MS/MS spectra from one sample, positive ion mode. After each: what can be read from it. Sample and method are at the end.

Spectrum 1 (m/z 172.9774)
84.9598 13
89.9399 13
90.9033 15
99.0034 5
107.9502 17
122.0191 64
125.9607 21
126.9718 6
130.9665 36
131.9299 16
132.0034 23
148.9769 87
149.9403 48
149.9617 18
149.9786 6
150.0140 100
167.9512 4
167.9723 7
Likely inorganic or metal-containing ion. tR 0.2 min.

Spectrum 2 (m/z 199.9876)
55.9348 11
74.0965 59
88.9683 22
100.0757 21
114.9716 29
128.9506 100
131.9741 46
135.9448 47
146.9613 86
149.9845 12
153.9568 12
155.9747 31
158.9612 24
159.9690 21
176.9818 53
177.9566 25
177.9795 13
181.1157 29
Likely inorganic or metal-containing ion. tR 0.2 min.

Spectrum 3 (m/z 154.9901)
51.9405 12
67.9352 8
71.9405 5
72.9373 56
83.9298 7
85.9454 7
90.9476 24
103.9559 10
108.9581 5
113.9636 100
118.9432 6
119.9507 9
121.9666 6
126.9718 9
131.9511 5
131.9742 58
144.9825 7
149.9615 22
Likely inorganic or metal-containing ion. tR 0.2 min.

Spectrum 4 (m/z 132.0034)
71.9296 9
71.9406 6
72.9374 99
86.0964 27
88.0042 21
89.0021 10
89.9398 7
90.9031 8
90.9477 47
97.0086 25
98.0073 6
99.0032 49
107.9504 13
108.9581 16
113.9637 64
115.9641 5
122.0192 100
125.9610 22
No confident formula. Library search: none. tR 0.2 min.

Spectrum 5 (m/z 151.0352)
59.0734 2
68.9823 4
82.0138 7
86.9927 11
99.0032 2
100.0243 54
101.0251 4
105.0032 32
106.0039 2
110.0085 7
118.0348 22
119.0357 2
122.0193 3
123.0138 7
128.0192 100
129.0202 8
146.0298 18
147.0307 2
Probably not a sample metabolite as such: magnesium adduct ion, MgC5H7N2O2+. tR 0.2 min.

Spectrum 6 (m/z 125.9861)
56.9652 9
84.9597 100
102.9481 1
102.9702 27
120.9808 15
Probably not a sample metabolite as such: calcium adduct ion, CaC3H4NO2+. tR 0.2 min.

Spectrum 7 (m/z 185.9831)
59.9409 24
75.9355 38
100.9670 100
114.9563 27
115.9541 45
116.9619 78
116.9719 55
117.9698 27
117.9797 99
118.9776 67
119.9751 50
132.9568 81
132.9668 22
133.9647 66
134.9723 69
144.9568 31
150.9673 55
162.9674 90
Likely inorganic or metal-containing ion. tR 0.2 min.

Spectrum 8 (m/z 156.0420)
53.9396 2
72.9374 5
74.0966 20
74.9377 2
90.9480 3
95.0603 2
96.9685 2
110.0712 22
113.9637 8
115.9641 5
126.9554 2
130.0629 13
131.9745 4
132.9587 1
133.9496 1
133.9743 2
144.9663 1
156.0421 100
Likely inorganic or metal-containing ion. This scan alone may not settle the call. tR 0.2 min.

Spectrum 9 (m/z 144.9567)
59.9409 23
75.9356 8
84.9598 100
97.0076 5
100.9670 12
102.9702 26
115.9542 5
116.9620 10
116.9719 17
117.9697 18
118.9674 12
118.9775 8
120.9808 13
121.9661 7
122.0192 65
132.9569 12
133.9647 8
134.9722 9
Likely inorganic or metal-containing ion. tR 0.2 min.

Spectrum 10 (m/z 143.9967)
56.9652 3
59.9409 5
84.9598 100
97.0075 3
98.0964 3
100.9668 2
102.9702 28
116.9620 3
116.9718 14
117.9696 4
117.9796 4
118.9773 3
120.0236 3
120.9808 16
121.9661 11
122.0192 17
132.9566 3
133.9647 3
Likely inorganic or metal-containing ion. tR 0.3 min.

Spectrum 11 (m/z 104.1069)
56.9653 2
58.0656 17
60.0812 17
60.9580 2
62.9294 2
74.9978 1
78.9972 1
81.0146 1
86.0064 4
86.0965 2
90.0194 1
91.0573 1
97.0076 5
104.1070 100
Ion formula C5H14NO+; adduct and structure open. This scan alone may not settle the call. tR 0.3 min.
Assigned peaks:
m/z 58.0656 C3H8N+
m/z 60.0812 C3H10N+
m/z 86.0965 C5H12N+
m/z 104.1070 C5H14NO+ precursor

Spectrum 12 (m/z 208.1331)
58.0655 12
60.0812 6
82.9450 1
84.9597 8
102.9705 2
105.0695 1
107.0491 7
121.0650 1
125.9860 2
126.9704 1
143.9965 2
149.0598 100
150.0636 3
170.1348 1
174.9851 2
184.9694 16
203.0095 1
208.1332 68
Ion formula C12H18NO2+; adduct and structure open. This scan alone may not settle the call. tR 0.3 min.
Assigned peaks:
m/z 58.0655 C3H8N+
m/z 60.0812 C3H10N+
m/z 107.0491 C7H7O+
m/z 149.0598 C9H9O2+
m/z 208.1332 C12H18NO2+ precursor

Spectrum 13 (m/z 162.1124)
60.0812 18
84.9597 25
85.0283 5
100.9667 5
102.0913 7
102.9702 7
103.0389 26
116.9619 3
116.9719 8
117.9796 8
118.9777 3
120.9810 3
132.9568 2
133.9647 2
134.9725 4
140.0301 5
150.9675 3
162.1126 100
Ion formula C7H16NO3+; adduct and structure open. tR 0.3 min.

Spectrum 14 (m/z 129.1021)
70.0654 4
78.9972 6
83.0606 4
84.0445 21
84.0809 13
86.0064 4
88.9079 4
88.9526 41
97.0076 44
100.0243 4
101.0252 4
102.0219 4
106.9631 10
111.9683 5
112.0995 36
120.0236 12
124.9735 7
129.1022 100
Best ion formula, uncertain: C6H13N2O+. tR 0.3 min.

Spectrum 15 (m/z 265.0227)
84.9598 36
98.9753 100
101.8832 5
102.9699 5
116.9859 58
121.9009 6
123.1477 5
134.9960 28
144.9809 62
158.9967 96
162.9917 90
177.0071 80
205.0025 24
Probably not a sample metabolite as such: calcium adduct ion, CaC5H14O8Na+. tR 0.3 min.

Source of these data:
Instrument: Q Exactive
Preparation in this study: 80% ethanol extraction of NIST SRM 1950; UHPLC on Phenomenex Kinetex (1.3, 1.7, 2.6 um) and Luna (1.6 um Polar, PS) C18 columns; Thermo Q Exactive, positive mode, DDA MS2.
Run type: pooled QC
Method: Kinetex 2.6 um C18
Study: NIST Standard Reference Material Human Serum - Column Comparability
Tags: GNPS, NIST, Serum, Chromatography
